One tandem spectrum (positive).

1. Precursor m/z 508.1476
**High (over 30%)** 106.061 350.114
**Mid (10 to 30%)** 107.067 264.098
**Low (up to 10%)** 292.093 324.136 114.041 351.107 116.032 293.103 438.767 131.060 [C8H7N2+] 146.065 375.068 111.085 276.135 306.919 99.098 333.094 430.751 132.033 419.853 472.303 349.094 137.063 322.105 463.854 305.100 351.273 371.852 118.061 259.061 113.030
-> Best ion formula, uncertain: C21H26N5O8S+. Estimated probability 0.55. Eluted at 12.4 min.

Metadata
Source: Homo sapiens
Acquired on: micrOTOF-Q II
Extract: acetonitrile-methanol (1:1)
Clinical group: COVID-19 (SARS-CoV-2), hospitalized
Material: blood
Method: reverse phase C18, ESI positive, micrOTOF-Q II
Project: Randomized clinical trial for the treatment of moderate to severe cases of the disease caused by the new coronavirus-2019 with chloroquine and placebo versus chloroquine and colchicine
Keywords: SARS-CoV-2, Covid-19, chloroquine, colchicine, CoronaMassKB
Repository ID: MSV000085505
